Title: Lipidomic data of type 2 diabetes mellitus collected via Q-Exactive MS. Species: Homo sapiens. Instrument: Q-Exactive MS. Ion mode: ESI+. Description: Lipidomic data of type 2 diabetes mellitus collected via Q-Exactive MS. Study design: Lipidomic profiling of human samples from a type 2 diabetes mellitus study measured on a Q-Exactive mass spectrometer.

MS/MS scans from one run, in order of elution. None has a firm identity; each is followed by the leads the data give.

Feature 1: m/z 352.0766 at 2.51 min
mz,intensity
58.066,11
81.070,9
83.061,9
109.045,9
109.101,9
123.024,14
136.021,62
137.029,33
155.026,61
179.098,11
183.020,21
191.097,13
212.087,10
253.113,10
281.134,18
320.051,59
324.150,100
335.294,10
Neutral losses: CH4O to 320.051. Low-mass fragments fit 109.101 C8H13+, 83.061 C4H7N2+, 81.070 C6H9+, 58.066 C3H8N+.

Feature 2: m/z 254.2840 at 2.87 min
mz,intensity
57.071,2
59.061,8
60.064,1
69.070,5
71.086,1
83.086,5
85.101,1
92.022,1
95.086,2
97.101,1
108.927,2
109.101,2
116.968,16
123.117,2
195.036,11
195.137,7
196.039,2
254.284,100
Low-mass fragments fit 97.101 C7H13+, 85.101 C6H13+, 83.086 C6H11+, 71.086 C5H11+, 69.070 C5H9+, 57.071 C4H9+.

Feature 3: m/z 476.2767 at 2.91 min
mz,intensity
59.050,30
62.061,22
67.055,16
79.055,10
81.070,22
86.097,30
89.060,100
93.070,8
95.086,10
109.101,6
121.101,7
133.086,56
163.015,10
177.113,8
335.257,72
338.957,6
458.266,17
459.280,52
Likely the lipid LPE 18:3 (C23H42NO7P, [M+H]+).
Peak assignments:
  177.113 = C8H17O4+
  163.015 = C5H8O4P+
  133.086 = C6H13O3+
  121.101 = C9H13+
  109.101 = C8H13+
  95.086 = C7H11+
  93.070 = C7H9+
  89.060 = C4H9O2+
  86.097 = C5H12N+
  81.070 = C6H9+
  79.055 = C6H7+
  67.055 = C5H7+
  62.061 = C2H8NO+
  59.050 = C3H7O+

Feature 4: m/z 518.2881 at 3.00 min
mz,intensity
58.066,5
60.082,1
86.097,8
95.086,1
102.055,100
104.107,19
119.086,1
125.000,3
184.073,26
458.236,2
Tentative composition C25H45NO8P+. This ion alone may not settle the call.
Peak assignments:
  184.073 = C5H15NO4P+
  104.107 = C5H14NO+
  102.055 = C4H8NO2+
  86.097 = C5H12N+
  58.066 = C3H8N+

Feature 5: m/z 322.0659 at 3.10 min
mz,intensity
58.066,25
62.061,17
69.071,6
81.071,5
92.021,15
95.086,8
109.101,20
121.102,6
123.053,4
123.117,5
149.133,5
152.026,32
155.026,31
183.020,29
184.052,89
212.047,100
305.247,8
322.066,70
Clopidogrel, COC(=O)C(c1ccccc1Cl)N1CCc2sccc2C1; C16H16ClNO2S, [M+H]+. No standard was run. Likely class: Carboxylic acids and derivatives.
Peak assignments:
  322.066 = C16H17ClNO2S+ (precursor)
  184.052 = C9H11ClNO+
  183.020 = C9H8ClO2+
  155.026 = C8H8ClO+
  152.026 = C8H7ClN+
  121.102 = C9H13+
  109.101 = C8H13+
  95.086 = C7H11+
  81.071 = C6H9+
  69.071 = C5H9+
  62.061 = C2H8NO+
  58.066 = C3H8N+
Chance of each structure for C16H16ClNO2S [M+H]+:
  Clopidogrel, COC(=O)C(c1ccccc1Cl)N1CCc2sccc2C1, p=92%
  something else, p=8%

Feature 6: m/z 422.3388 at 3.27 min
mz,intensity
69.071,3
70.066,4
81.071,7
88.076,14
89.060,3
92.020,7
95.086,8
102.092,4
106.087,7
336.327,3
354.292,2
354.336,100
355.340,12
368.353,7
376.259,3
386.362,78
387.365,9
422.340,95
Neutral losses: HCl to 386.362. Low-mass fragments fit 106.087 C4H12NO2+, 95.086 C7H11+, 88.076 C4H10NO+, 81.071 C6H9+.

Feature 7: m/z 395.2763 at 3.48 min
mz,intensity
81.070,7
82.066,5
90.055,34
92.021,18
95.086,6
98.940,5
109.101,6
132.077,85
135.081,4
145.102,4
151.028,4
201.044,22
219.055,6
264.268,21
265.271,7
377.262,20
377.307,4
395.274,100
Low-mass fragments fit 145.102 C11H13+, 109.101 C8H13+, 95.086 C7H11+, 90.055 C3H8NO2+, 82.066 C5H8N+, 81.070 C6H9+.

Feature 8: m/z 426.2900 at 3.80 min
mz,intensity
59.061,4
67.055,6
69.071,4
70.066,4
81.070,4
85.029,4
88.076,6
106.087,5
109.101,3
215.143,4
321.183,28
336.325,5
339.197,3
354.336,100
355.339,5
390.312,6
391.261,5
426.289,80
Low-mass fragments fit 106.087 C4H12NO2+, 88.076 C4H10NO+, 67.055 C5H7+.

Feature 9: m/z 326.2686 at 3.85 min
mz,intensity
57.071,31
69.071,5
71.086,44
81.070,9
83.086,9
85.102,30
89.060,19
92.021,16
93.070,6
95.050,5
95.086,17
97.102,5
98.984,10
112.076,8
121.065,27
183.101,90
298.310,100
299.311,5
Tentative composition C19H36NO3+. This scan alone may not settle the call.
Peak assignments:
  183.101 = C10H15O3+
  121.065 = C8H9O+
  97.102 = C7H13+
  95.086 = C7H11+
  95.050 = C6H7O+
  93.070 = C7H9+
  85.102 = C6H13+
  83.086 = C6H11+
  81.070 = C6H9+
  71.086 = C5H11+
  69.071 = C5H9+
  57.071 = C4H9+

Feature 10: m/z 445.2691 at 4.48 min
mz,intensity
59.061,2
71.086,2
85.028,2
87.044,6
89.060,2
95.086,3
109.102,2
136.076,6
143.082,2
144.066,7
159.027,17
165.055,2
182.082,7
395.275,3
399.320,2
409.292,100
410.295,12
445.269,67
Low-mass fragments fit 144.066 C6H10NO3+, 136.076 C8H10NO+, 87.044 C4H7O2+.

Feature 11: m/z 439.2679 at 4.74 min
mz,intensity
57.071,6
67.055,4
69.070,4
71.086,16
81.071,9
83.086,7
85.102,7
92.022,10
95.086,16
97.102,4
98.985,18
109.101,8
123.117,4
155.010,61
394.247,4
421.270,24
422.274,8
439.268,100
Low-mass fragments fit 123.117 C9H15+, 109.101 C8H13+, 97.102 C7H13+, 95.086 C7H11+, 85.102 C6H13+, 83.086 C6H11+, 81.071 C6H9+, 71.086 C5H11+, 69.070 C5H9+, 67.055 C5H7+.

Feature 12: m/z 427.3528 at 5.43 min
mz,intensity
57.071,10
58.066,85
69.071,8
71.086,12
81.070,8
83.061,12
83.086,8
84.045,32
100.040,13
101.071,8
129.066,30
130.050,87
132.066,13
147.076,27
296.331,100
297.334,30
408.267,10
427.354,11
Likely formula C24H46N2O4 ([M+H]+, ion C24H47N2O4+). Likely class: Carboxylic acids and derivatives.
Peak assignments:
  427.354 = C24H47N2O4+ (precursor)
  147.076 = C5H11N2O3+
  132.066 = C5H10NO3+
  130.050 = C5H8NO3+
  129.066 = C5H9N2O2+
  101.071 = C4H9N2O+
  100.040 = C4H6NO2+
  84.045 = C4H6NO+
  83.086 = C6H11+
  83.061 = C4H7N2+
  81.070 = C6H9+
  71.086 = C5H11+
  69.071 = C5H9+
  58.066 = C3H8N+
  57.071 = C4H9+

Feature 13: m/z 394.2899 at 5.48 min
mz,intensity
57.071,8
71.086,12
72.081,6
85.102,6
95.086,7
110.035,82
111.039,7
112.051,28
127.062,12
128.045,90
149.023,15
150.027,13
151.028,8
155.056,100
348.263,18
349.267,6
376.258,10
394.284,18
Low-mass fragments fit 112.051 C4H6N3O+, 110.035 C4H4N3O+, 95.086 C7H11+, 85.102 C6H13+, 72.081 C4H10N+, 71.086 C5H11+.

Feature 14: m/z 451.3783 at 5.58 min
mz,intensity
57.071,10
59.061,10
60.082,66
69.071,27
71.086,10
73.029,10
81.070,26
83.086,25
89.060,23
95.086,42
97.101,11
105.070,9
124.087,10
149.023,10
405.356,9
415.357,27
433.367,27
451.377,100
Tentative composition C28H51O4+.
Peak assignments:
  451.377 = C28H51O4+ (precursor)
  105.070 = C8H9+
  97.101 = C7H13+
  95.086 = C7H11+
  83.086 = C6H11+
  81.070 = C6H9+
  73.029 = C3H5O2+
  71.086 = C5H11+
  69.071 = C5H9+
  57.071 = C4H9+

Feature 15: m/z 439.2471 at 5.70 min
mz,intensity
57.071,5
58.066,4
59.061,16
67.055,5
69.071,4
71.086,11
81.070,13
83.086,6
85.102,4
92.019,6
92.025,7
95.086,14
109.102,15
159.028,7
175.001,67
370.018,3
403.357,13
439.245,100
Low-mass fragments fit 109.102 C8H13+, 95.086 C7H11+, 92.025 C4H2N3+, 85.102 C6H13+, 83.086 C6H11+, 81.070 C6H9+, 71.086 C5H11+, 69.071 C5H9+.

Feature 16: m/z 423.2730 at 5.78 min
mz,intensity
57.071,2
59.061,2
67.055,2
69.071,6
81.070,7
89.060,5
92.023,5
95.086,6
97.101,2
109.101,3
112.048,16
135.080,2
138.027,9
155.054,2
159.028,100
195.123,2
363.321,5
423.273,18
Low-mass fragments fit 95.086 C7H11+, 89.060 C4H9O2+, 81.070 C6H9+, 69.071 C5H9+.

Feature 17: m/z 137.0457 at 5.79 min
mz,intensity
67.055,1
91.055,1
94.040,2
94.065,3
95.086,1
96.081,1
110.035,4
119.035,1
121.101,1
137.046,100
Likely formula C5H4N4O ([M+H]+, ion C5H5N4O+).

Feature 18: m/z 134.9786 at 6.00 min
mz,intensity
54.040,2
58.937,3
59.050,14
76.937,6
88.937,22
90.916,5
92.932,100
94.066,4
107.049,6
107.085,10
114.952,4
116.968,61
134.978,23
Reads as inorganic or metal-containing ion.

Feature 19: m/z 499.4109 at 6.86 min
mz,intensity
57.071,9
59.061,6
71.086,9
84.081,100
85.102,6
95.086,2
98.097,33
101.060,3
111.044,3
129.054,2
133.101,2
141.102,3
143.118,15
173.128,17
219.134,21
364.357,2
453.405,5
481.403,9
Formula candidates: C28H55N2O5+ 0.68. Top candidate: [M+H]+ of C28H54N2O5. Assuming C28H55N2O5+: main product ions: 453.405 C27H53N2O3+, 219.134 C9H19N2O4+, 173.128 C8H17N2O2+, 143.118 C7H15N2O+, 98.097 C6H12N+, 85.102 C6H13+, 84.081 C5H10N+, 71.086 C5H11+, 59.061 C2H7N2+, 57.071 C4H9+.

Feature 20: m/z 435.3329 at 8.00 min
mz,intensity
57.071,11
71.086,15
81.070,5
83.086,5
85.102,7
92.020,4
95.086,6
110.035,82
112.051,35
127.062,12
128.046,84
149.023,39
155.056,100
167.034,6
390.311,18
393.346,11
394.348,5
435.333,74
Low-mass fragments fit 149.023 C8H5O3+, 112.051 C4H6N3O+, 110.035 C4H4N3O+, 95.086 C7H11+, 85.102 C6H13+, 81.070 C6H9+. Often a marker: 149.023 (phthalate); isomers are possible.

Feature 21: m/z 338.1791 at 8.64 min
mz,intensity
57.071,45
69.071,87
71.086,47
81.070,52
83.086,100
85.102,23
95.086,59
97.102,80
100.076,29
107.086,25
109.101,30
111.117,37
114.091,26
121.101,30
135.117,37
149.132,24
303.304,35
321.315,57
Formula candidates: C18H28NO3S+ 0.34. Low-mass fragments fit 135.117 C10H15+, 121.101 C9H13+, 114.091 C6H12NO+, 111.117 C8H15+, 109.101 C8H13+, 107.086 C8H11+, 100.076 C5H10NO+, 97.102 C7H13+, 95.086 C7H11+, 85.102 C6H13+, 83.086 C6H11+, 81.070 C6H9+, 71.086 C5H11+, 69.071 C5H9+.

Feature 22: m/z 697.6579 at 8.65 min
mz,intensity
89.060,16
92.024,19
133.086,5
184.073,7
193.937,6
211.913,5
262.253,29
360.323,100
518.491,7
The ion is C44H86N2NaO2+. This ion alone may not settle the call.

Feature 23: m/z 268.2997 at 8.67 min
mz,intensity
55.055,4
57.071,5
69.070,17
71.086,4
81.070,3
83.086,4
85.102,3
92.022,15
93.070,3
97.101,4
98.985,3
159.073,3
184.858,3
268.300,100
The ion is C18H38N+. This scan alone may not settle the call.
Peak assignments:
  268.300 = C18H38N+ (precursor)
  97.101 = C7H13+
  85.102 = C6H13+
  83.086 = C6H11+
  81.070 = C6H9+
  71.086 = C5H11+
  69.070 = C5H9+
  57.071 = C4H9+
  55.055 = C4H7+

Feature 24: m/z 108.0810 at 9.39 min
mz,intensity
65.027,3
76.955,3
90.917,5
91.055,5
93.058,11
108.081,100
Likely formula C7H9N ([M+H]+, ion C7H10N+).
Peak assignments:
  108.081 = C7H10N+ (precursor)
  93.058 = C6H7N+•
  91.055 = C7H7+
  65.027 = C4H3N+•
Chance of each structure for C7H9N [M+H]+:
  o-Toluidine, Cc1ccccc1N, p=47%
  4-Methylaniline, Cc1ccc(N)cc1, p=11%
  something else, p=42%

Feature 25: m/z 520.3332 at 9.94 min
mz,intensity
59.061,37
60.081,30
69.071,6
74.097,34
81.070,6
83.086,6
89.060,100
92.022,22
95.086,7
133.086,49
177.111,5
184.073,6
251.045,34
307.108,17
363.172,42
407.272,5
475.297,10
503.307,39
Tentative composition C22H50NO12+. Likely class: Organooxygen compounds.
Peak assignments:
  503.307 = C22H47O12+
  133.086 = C6H13O3+
  95.086 = C7H11+
  89.060 = C4H9O2+
  83.086 = C6H11+
  81.070 = C6H9+
  69.071 = C5H9+
